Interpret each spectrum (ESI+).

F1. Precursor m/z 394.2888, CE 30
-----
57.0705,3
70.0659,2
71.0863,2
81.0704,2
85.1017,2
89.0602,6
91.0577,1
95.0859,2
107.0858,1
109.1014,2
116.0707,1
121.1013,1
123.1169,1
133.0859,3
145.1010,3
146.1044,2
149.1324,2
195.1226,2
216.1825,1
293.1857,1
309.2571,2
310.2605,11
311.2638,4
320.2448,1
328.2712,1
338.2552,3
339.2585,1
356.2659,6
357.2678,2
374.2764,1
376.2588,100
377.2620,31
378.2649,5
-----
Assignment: [M+NH4]+ of C21H33N3O3; best candidate, uncertain: CC(C)(C)C(=O)Nc1cc(NC(=O)C(C)(C)C)cc(NC(=O)C(C)(C)C)c1. Likely class: Benzene and substituted derivatives. What was isolated is the M+1 isotope of that ion. Retention time: 2.2 min.

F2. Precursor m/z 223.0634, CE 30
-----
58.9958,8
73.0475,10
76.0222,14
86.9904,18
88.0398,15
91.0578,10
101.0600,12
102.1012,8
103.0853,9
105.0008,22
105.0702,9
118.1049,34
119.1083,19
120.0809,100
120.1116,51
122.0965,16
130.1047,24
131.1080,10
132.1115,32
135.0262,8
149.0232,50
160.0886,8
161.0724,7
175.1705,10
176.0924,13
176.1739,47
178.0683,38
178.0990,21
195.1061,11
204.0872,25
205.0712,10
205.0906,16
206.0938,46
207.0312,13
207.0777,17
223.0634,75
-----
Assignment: Fragments with one fitting formula: 122.0965 C8H12N+, 120.0809 C8H10N+, 105.0702 C8H9+, 101.0600 C5H9O2+. Commonly read as 120.0809 (phenylalanine immonium), though other structures fit. Retention time: 2.2 min.

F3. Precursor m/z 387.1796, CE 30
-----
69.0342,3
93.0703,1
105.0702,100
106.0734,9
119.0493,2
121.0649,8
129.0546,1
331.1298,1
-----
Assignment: [M+H]+ of C22H26O6; best candidate, uncertain: Cc1ccc(C2OC3COC(c4ccc(C)cc4)OC3C(C(O)CO)O2)cc1. Retention time: 2.3 min.
Peak assignments: m/z 105.0702 C8H9+; m/z 121.0649 C8H9O+
Ranked candidates for C22H26O6 [M+H]+: Cc1ccc(C2OC3COC(c4ccc(C)cc4)OC3C(C(O)CO)O2)cc1 (51%); Cc1ccc(C2OCC(C3OC(c4ccc(C)cc4)OC3C(O)CO)O2)cc1 (5%); Cc1ccc(C2OCC(C(O)C(O)C3COC(c4ccc(C)cc4)O3)O2)cc1 (4%); not listed (40%)

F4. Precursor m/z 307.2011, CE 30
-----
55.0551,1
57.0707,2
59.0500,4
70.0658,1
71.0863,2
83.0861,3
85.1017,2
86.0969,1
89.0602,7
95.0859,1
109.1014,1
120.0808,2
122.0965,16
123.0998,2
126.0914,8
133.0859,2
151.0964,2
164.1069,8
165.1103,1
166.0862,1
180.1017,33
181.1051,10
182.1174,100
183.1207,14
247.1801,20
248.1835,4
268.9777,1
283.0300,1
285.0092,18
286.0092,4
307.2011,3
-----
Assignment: Ion C17H27N2O3+, likely [M+H]+ of C17H26N2O3; structure open. A better scan would help confirm this. Retention time: 2.2 min.
Peak assignments: m/z 122.0965 C8H12N+; m/z 126.0914 C7H12NO+; m/z 164.1069 C10H14NO+; m/z 180.1017 C10H14NO2+; m/z 182.1174 C10H16NO2+; m/z 247.1801 C15H23N2O+ (loss of C2H4O2); m/z 307.2011 precursor

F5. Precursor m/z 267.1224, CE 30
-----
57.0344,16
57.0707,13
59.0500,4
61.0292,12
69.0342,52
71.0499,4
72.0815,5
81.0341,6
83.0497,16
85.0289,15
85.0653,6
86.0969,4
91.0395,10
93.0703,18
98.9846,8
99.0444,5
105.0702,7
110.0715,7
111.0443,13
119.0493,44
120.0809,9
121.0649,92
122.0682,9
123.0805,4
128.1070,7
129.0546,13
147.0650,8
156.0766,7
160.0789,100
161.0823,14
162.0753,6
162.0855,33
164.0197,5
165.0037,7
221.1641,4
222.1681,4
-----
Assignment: Ion C14H19O5+, likely [M+H]+ of C14H18O5; structure open. Retention time: 2.2 min.
Peak assignments: m/z 57.0344 C3H5O+; m/z 57.0707 C4H9+; m/z 59.0500 C3H7O+; m/z 61.0292 C2H5O2+; m/z 69.0342 C4H5O+; m/z 71.0499 C4H7O+; m/z 81.0341 C5H5O+; m/z 83.0497 C5H7O+; m/z 85.0289 C4H5O2+; m/z 85.0653 C5H9O+; m/z 91.0395 C3H7O3+; m/z 93.0703 C7H9+; m/z 99.0444 C5H7O2+; m/z 105.0702 C8H9+; m/z 111.0443 C6H7O2+; m/z 119.0493 C8H7O+; m/z 121.0649 C8H9O+; m/z 123.0805 C8H11O+; m/z 129.0546 C6H9O3+; m/z 147.0650 C6H11O4+

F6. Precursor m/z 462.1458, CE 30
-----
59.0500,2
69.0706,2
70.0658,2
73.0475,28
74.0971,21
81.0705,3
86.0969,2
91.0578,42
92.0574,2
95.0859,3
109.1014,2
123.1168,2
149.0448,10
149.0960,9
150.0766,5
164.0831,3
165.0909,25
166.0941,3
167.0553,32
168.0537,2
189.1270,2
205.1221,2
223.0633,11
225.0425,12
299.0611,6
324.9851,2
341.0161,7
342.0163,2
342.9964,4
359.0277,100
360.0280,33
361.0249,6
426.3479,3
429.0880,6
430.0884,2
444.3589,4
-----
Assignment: Reads as siloxane background ion. Retention time: 2.2 min.

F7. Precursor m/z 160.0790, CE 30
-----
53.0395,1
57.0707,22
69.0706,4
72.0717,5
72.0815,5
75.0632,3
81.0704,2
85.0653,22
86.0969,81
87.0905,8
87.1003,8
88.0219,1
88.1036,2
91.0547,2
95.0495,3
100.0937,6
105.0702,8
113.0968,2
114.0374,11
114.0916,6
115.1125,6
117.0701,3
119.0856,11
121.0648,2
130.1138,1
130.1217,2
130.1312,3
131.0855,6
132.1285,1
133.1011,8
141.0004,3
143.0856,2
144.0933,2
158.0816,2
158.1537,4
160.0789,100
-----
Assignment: Tentative composition C7H14NOS+. Retention time: 2.2 min.
Peak assignments: m/z 57.0707 C4H9+; m/z 69.0706 C5H9+ (loss of C2H5NOS); m/z 72.0815 C4H10N+ (loss of C3H4OS); m/z 85.0653 C5H9O+ (loss of C2H5NS); m/z 86.0969 C5H12N+ (loss of C2H2OS); m/z 114.0374 C5H8NS+ (loss of C2H6O); m/z 114.0916 C6H12NO+ (loss of CH2S); m/z 160.0789 precursor

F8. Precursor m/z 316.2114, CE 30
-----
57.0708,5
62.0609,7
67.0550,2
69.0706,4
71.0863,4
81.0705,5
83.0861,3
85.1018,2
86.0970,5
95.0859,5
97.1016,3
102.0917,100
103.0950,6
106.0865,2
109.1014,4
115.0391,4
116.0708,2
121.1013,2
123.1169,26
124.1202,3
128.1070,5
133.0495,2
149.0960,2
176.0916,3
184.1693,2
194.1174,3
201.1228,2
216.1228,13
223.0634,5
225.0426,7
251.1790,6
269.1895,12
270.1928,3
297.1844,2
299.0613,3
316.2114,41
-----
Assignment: Ion C16H30NO5+, likely [M+H]+ of C16H29NO5; structure open. Retention time: 2.2 min.
Peak assignments: m/z 57.0708 C4H9+; m/z 62.0609 C2H8NO+; m/z 71.0863 C5H11+; m/z 81.0705 C6H9+; m/z 86.0970 C5H12N+; m/z 95.0859 C7H11+; m/z 102.0917 C5H12NO+; m/z 109.1014 C8H13+; m/z 123.1169 C9H15+; m/z 128.1070 C7H14NO+; m/z 216.1228 C10H18NO4+; m/z 316.2114 precursor
Ranked candidates for C16H29NO5 [M+H]+: COC(=O)CCC(=O)OCCN1C(C)(C)CC(O)CC1(C)C (38%); not listed (62%)

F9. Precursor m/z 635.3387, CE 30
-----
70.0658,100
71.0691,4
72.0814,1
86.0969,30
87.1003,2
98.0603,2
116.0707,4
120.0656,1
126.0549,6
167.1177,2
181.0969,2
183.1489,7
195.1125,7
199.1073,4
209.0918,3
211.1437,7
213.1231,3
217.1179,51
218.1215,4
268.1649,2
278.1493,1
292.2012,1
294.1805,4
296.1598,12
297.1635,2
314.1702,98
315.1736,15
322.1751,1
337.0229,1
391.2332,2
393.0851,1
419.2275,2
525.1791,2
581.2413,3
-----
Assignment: Tentative composition C30H47N6O9+. Retention time: 2.3 min.
Peak assignments: m/z 70.0658 C4H8N+; m/z 86.0969 C5H12N+; m/z 116.0707 C5H10NO2+; m/z 126.0549 C6H8NO2+; m/z 183.1489 C10H19N2O+; m/z 195.1125 C10H15N2O2+; m/z 211.1437 C11H19N2O2+; m/z 217.1179 C9H17N2O4+

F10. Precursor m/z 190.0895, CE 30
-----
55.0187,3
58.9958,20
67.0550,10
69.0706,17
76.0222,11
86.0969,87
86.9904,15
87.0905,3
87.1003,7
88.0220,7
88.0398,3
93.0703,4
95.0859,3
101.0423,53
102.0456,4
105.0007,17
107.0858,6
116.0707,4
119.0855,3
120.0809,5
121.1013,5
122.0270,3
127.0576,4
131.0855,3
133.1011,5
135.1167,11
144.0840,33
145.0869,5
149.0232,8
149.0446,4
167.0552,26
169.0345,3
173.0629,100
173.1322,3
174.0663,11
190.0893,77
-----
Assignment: Tentatively 2-(2-methylpropyl)-1,3-thiazolidine-4-carboxylic acid, CC(C)CC1NC(C(=O)O)CS1 or a related isomer (C8H15NO2S, [M+H]+). Likely class: Carboxylic acids and derivatives. Retention time: 2.2 min.
Peak assignments: m/z 58.9958 C2H3S+; m/z 67.0550 C5H7+; m/z 69.0706 C5H9+; m/z 76.0222 C2H6NS+; m/z 86.0969 C5H12N+; m/z 86.9904 C3H3OS+; m/z 88.0220 C3H6NS+; m/z 101.0423 C5H9S+ (loss of C3H7NO2); m/z 105.0007 C3H5O2S+ (loss of C5H11N); m/z 107.0858 C8H11+ (loss of H5NO2S); m/z 116.0707 C5H10NO2+ (loss of C3H6S); m/z 120.0809 C8H10N+ (loss of H6O2S); m/z 127.0576 C7H11S+ (loss of CH5NO2); m/z 144.0840 C7H14NS+ (loss of CH2O2); m/z 173.0629 C8H13O2S+ (loss of NH3); m/z 190.0893 precursor
Ranked candidates for C8H15NO2S [M+H]+: 2-(2-methylpropyl)-1,3-thiazolidine-4-carboxylic acid, CC(C)CC1NC(C(=O)O)CS1 (38%); 2-butan-2-yl-1,3-thiazolidine-4-carboxylic acid, CCC(C)C1NC(C(=O)O)CS1 (5%); not listed (57%)

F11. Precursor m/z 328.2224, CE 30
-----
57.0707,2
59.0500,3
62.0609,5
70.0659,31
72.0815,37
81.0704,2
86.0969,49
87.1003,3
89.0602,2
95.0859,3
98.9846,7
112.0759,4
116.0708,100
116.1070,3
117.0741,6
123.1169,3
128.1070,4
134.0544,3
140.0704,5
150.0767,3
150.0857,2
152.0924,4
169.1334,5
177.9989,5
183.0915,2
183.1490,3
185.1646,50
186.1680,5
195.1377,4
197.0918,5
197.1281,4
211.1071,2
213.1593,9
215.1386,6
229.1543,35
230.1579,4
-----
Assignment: Tentatively Leu-Val-Pro, CC(C)CC(N)C(=O)NC(C(=O)N1CCCC1C(=O)O)C(C)C or a related isomer (C16H29N3O4, [M+H]+). Likely class: Carboxylic acids and derivatives. Retention time: 2.3 min.
Peak assignments: m/z 62.0609 C2H8NO+; m/z 70.0659 C4H8N+; m/z 72.0815 C4H10N+; m/z 86.0969 C5H12N+; m/z 116.0708 C5H10NO2+; m/z 128.1070 C7H14NO+; m/z 140.0704 C7H10NO2+; m/z 169.1334 C9H17N2O+; m/z 185.1646 C10H21N2O+; m/z 195.1377 C12H19O2+; m/z 197.0918 C9H13N2O3+; m/z 213.1593 C11H21N2O2+; m/z 215.1386 C10H19N2O3+; m/z 229.1543 C11H21N2O3+ (loss of C5H9NO)
Ranked candidates for C16H29N3O4 [M+H]+: Ile-Val-Pro, CCC(C)C(N)C(=O)NC(C(=O)N1CCCC1C(=O)O)C(C)C (10%); Val-Ile-Pro, CCC(C)C(NC(=O)C(N)C(C)C)C(=O)N1CCCC1C(=O)O (8%); Leu-Val-Pro, CC(C)CC(N)C(=O)NC(C(=O)N1CCCC1C(=O)O)C(C)C (6%); Val-Leu-Pro, CC(C)CC(NC(=O)C(N)C(C)C)C(=O)N1CCCC1C(=O)O (4%); not listed (72%)

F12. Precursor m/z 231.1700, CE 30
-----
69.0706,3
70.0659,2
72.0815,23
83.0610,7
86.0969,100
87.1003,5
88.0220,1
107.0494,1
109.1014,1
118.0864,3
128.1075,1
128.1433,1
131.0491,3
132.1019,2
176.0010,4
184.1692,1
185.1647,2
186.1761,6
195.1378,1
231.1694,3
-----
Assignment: Tentatively H-Ile-Val-OH, CCC(C)C(N)C(=O)NC(C(=O)O)C(C)C or a related isomer (C11H22N2O3, [M+H]+). Likely class: Carboxylic acids and derivatives. Retention time: 2.2 min.
Peak assignments: m/z 72.0815 C4H10N+; m/z 83.0610 C4H7N2+; m/z 86.0969 C5H12N+; m/z 231.1694 precursor
Ranked candidates for C11H22N2O3 [M+H]+: H-Ile-Val-OH, CCC(C)C(N)C(=O)NC(C(=O)O)C(C)C (25%); Leucylvaline, CC(C)CC(N)C(=O)NC(C(=O)O)C(C)C (6%); not listed (69%)

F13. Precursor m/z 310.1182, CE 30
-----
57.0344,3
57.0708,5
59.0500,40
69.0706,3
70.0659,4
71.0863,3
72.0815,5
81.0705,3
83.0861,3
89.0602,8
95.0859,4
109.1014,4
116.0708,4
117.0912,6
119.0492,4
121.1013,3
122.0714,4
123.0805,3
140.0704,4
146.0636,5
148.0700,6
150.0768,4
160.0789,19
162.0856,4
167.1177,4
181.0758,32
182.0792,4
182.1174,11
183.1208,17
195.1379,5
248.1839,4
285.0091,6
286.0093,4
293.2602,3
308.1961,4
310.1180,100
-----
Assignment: Losses from the precursor: C5H7NO3 to 181.0758. Fragments with one fitting formula: 122.0714 C6H8N3+, 121.1013 C9H13+, 116.0708 C5H10NO2+, 109.1014 C8H13+, 95.0859 C7H11+, 89.0602 C4H9O2+, 83.0861 C6H11+, 81.0705 C6H9+, 72.0815 C4H10N+, 71.0863 C5H11+, 70.0659 C4H8N+, 69.0706 C5H9+, 59.0500 C3H7O+, 57.0708 C4H9+, 57.0344 C3H5O+. Commonly read as 89.0602 (polyethylene glycol unit), though other structures fit. Retention time: 2.2 min.

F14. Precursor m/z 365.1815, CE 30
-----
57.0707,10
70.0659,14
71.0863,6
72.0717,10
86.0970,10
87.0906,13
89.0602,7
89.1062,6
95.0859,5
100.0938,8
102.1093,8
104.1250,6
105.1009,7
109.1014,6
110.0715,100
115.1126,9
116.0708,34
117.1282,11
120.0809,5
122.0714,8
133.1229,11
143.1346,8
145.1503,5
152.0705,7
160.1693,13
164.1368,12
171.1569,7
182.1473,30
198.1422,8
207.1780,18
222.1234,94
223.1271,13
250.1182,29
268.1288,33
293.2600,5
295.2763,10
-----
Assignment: Ion C17H25N4O5+, likely [M+H]+ of C17H24N4O5; structure open. Likely class: Carboxylic acids and derivatives. Retention time: 2.2 min.
Peak assignments: m/z 57.0707 C4H9+; m/z 70.0659 C4H8N+; m/z 71.0863 C5H11+; m/z 86.0970 C5H12N+; m/z 95.0859 C7H11+; m/z 109.1014 C8H13+; m/z 110.0715 C5H8N3+; m/z 115.1126 C7H15O+; m/z 116.0708 C5H10NO2+; m/z 117.1282 C7H17O+; m/z 120.0809 C8H10N+; m/z 122.0714 C6H8N3+; m/z 133.1229 C7H17O2+; m/z 152.0705 C8H10NO2+; m/z 222.1234 C11H16N3O2+; m/z 250.1182 C12H16N3O3+; m/z 268.1288 C12H18N3O4+ (loss of C5H7NO)

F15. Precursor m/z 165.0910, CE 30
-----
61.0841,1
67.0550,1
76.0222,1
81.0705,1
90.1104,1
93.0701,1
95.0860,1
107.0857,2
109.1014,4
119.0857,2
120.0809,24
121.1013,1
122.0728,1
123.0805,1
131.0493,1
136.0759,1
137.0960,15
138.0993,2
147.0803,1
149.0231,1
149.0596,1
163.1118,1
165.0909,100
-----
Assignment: Losses from the precursor: CO to 137.0960. Fragments with one fitting formula: 120.0809 C8H10N+, 119.0857 C9H11+, 109.1014 C8H13+, 107.0857 C8H11+, 67.0550 C5H7+. Commonly read as 120.0809 (phenylalanine immonium), though other structures fit. Retention time: 2.2 min.

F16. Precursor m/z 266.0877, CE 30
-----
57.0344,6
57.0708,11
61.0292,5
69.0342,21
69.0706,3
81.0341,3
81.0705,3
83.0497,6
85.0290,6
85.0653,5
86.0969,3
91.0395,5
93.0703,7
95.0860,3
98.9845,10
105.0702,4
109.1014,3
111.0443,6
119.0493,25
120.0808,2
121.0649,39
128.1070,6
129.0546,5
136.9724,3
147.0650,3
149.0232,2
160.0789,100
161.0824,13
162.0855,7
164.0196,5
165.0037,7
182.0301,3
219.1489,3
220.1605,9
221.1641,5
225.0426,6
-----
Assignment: Ion C10H20NO3S2+, likely [M+H]+ of C10H19NO3S2; structure open. Retention time: 2.2 min.
Peak assignments: m/z 57.0344 C3H5O+; m/z 57.0708 C4H9+; m/z 61.0292 C2H5O2+; m/z 69.0342 C4H5O+; m/z 83.0497 C5H7O+; m/z 85.0290 C4H5O2+; m/z 85.0653 C5H9O+; m/z 91.0395 C3H7O3+; m/z 93.0703 C7H9+; m/z 111.0443 C6H7O2+; m/z 119.0493 C8H7O+; m/z 121.0649 C8H9O+; m/z 128.1070 C7H14NO+; m/z 129.0546 C6H9O3+; m/z 160.0789 C7H14NOS+; m/z 164.0196 C5H10NOS2+; m/z 165.0037 C5H9O2S2+

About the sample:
Source: Mus musculus gut microbiota
Acquired on: Thermo Q Exactive Orbitrap
Sample: time: 24 h; method: HILIC positive mode; dose: 4 g/L; treatment: 13C-inulin; material: culture medium of fecal microbiota; chromatography: HILIC; SeQuant ZIC-HILIC (150 x 2.1mm, 5um)
Dataset: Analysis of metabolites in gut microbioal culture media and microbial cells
